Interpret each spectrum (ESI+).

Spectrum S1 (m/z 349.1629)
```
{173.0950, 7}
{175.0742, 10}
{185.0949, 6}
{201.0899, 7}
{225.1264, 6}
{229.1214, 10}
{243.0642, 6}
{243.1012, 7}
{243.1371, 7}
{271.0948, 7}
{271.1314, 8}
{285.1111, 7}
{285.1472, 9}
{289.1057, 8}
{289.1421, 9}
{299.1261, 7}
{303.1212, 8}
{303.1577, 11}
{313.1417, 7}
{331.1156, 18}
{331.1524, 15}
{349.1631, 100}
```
Ion C19H25O6+, likely [M+H]+ of C19H24O6; structure open. Estimated probability 0.83. Elutes at 343 s.
Assigned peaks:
  173.0950 C12H13O+
  175.0742 C11H11O2+
  185.0949 C13H13O+
  201.0899 C13H13O2+
  225.1264 C16H17O+
  229.1214 C15H17O2+
  243.1012 C15H15O3+
  243.1371 C16H19O2+
  271.0948 C16H15O4+ loss of C3H10O2
  271.1314 C17H19O3+ loss of C2H6O3
  285.1111 C17H17O4+ loss of C2H8O2
  285.1472 C18H21O3+ loss of CH2O2 + H2O
  289.1057 C16H17O5+ loss of C3H8O
  289.1421 C17H21O4+ loss of C2H4O2
  299.1261 C18H19O4+ loss of CH6O2
  303.1212 C17H19O5+ loss of C2H6O
  303.1577 C18H23O4+ loss of CH2O2
  313.1417 C19H21O4+ loss of 2 H2O
  331.1524 C19H23O5+ loss of H2O
  349.1631 precursor

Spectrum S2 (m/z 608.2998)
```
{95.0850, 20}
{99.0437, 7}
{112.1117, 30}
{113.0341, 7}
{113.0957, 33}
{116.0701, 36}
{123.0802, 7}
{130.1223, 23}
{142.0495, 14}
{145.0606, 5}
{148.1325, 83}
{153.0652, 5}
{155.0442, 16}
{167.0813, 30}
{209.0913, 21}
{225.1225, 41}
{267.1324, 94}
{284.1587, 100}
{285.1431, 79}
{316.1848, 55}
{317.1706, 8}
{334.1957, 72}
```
Fragments with one fitting formula: 155.0442 C6H7N2O3+, 153.0652 C7H9N2O2+, 148.1325 C7H18NO2+, 145.0606 C5H9N2O3+, 142.0495 C6H8NO3+, 130.1223 C7H16NO+, 123.0802 C8H11O+, 116.0701 C5H10NO2+, 113.0957 C7H13O+, 113.0341 C4H5N2O2+, 112.1117 C7H14N+, 99.0437 C5H7O2+, 95.0850 C7H11+. Elutes at 357 s.

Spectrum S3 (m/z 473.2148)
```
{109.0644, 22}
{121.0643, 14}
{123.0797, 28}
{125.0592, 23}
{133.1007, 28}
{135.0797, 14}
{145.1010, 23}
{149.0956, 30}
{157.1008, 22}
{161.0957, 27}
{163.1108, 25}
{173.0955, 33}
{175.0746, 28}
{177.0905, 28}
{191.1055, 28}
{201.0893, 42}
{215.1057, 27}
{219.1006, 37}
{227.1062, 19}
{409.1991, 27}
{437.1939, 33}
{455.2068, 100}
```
Ion formula C26H33O8+; adduct and structure open. Estimated probability 0.96. Elutes at 358 s.
Assigned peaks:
  109.0644 C7H9O+
  121.0643 C8H9O+
  123.0797 C8H11O+
  125.0592 C7H9O2+
  133.1007 C10H13+
  135.0797 C9H11O+
  145.1010 C11H13+
  149.0956 C10H13O+
  157.1008 C12H13+
  161.0957 C11H13O+
  163.1108 C11H15O+
  173.0955 C12H13O+
  175.0746 C11H11O2+
  177.0905 C11H13O2+
  191.1055 C12H15O2+
  201.0893 C13H13O2+
  215.1057 C14H15O2+
  219.1006 C13H15O3+
  227.1062 C15H15O2+
  409.1991 C25H29O5+ loss of CH2O2 + H2O
  437.1939 C26H29O6+ loss of 2 H2O

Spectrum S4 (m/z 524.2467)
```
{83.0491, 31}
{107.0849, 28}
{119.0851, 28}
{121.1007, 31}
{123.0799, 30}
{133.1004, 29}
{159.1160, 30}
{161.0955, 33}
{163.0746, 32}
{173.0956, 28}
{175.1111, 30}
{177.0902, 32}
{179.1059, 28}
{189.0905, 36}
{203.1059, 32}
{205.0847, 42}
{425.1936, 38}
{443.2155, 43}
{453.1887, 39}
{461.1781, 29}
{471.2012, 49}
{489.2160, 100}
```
Tentative composition C26H38NO10+. Estimated probability 0.54. Elutes at 373 s.
Chance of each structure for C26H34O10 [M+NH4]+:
  limonoic acid, CC1(C)OC(CC(=O)O)C2(CO)C1CC(=O)C1(C)C2CCC(C)(C(O)c2ccoc2)C12OC2C(=O)O (0.10)
  not listed (0.90)
Assigned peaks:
  83.0491 C5H7O+
  107.0849 C8H11+
  119.0851 C9H11+
  121.1007 C9H13+
  123.0799 C8H11O+
  133.1004 C10H13+
  159.1160 C12H15+
  161.0955 C11H13O+
  163.0746 C10H11O2+
  173.0956 C12H13O+
  175.1111 C12H15O+
  177.0902 C11H13O2+
  179.1059 C11H15O2+
  189.0905 C12H13O2+
  203.1059 C13H15O2+
  205.0847 C12H13O3+
  425.1936 C25H29O6+ loss of CH9NO4
  453.1887 C26H29O7+ loss of H9NO3
  461.1781 C24H29O9+ loss of C2H9NO
  471.2012 C26H31O8+ loss of 2 H2O + NH3

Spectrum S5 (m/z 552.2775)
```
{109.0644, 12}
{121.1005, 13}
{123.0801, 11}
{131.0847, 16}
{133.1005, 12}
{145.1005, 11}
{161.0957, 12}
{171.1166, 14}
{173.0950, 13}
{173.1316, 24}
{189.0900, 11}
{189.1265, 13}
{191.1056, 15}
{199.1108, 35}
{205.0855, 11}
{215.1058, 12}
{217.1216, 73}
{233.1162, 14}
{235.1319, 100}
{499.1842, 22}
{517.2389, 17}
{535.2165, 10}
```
Tentative composition C28H42NO10+. Estimated probability 0.81. Elutes at 383 s.
Assigned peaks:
  109.0644 C7H9O+
  121.1005 C9H13+
  123.0801 C8H11O+
  131.0847 C10H11+
  133.1005 C10H13+
  145.1005 C11H13+
  161.0957 C11H13O+
  171.1166 C13H15+
  173.0950 C12H13O+
  173.1316 C13H17+
  189.0900 C12H13O2+
  189.1265 C13H17O+
  191.1056 C12H15O2+
  199.1108 C14H15O+
  205.0855 C12H13O3+
  215.1058 C14H15O2+
  217.1216 C14H17O2+
  233.1162 C14H17O3+
  235.1319 C14H19O3+
  517.2389 C28H37O9+ loss of H2O + NH3

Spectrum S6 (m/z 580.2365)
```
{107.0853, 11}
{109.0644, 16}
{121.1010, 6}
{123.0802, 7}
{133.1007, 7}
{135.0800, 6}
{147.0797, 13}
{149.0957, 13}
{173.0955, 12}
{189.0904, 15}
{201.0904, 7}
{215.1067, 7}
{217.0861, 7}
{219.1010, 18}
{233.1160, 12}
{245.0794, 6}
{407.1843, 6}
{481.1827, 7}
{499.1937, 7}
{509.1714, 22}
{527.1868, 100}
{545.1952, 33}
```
Tentative composition C28H38NO12+. Estimated probability 0.86. Elutes at 384 s.
Assigned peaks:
  107.0853 C8H11+
  109.0644 C7H9O+
  121.1010 C9H13+
  123.0802 C8H11O+
  133.1007 C10H13+
  135.0800 C9H11O+
  147.0797 C10H11O+
  149.0957 C10H13O+
  173.0955 C12H13O+
  189.0904 C12H13O2+
  201.0904 C13H13O2+
  215.1067 C14H15O2+
  219.1010 C13H15O3+
  233.1160 C14H17O3+
  245.0794 C14H13O4+
  407.1843 C25H27O5+
  481.1827 C27H29O8+ loss of CH9NO4
  499.1937 C27H31O9+ loss of CH7NO3
  527.1868 C28H31O10+ loss of 2 H2O + NH3

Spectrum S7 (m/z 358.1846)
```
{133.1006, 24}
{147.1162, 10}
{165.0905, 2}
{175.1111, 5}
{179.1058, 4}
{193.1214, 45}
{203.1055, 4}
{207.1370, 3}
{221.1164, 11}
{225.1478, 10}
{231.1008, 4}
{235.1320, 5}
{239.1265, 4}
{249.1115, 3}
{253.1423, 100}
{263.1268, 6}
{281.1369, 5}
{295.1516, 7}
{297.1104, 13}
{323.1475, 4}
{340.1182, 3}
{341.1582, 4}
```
Tentative composition C17H28NO7+. Estimated probability 0.90. Elutes at 386 s.
Assigned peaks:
  133.1006 C10H13+
  147.1162 C11H15+
  175.1111 C12H15O+
  193.1214 C12H17O2+
  221.1164 C13H17O3+
  225.1478 C13H21O3+
  235.1320 C14H19O3+
  253.1423 C14H21O4+
  263.1268 C15H19O4+ loss of C2H9NO3
  281.1369 C15H21O5+ loss of C2H7NO2
  295.1516 C16H23O5+ loss of CH5NO2
  323.1475 C17H23O6+ loss of H2O + NH3
  341.1582 C17H25O7+ loss of NH3

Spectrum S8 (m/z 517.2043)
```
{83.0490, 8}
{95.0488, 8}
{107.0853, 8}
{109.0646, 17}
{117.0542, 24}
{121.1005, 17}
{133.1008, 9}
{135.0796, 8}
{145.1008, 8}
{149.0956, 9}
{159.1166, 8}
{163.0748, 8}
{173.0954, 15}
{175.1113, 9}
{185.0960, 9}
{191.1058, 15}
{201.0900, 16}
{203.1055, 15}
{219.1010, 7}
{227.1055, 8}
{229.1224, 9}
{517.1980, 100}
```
Tentative formulas, best first: C27H33O10+ (100% of fragment height). Under C27H33O10+: fragment formulas: 229.1224 C15H17O2+, 227.1055 C15H15O2+, 219.1010 C13H15O3+, 203.1055 C13H15O2+, 201.0900 C13H13O2+, 191.1058 C12H15O2+, 185.0960 C13H13O+, 175.1113 C12H15O+, 173.0954 C12H13O+, 163.0748 C10H11O2+, 159.1166 C12H15+, 149.0956 C10H13O+, 145.1008 C11H13+, 135.0796 C9H11O+, 133.1008 C10H13+, 121.1005 C9H13+, 117.0542 C5H9O3+, 109.0646 C7H9O+, 107.0853 C8H11+, 95.0488 C6H7O+, 83.0490 C5H7O+. Elutes at 395 s.

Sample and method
Source given for the study: environmental samples
Mass spectrometer: Q Exactive
Sample metadata: material: soil dissolved organic matter; method: C18 reverse phase, positive mode, Q Exactive; extract: solid phase extraction (PPL), methanol; setting: Amazon rain-forest soil
Project: Soil DOM
Tags: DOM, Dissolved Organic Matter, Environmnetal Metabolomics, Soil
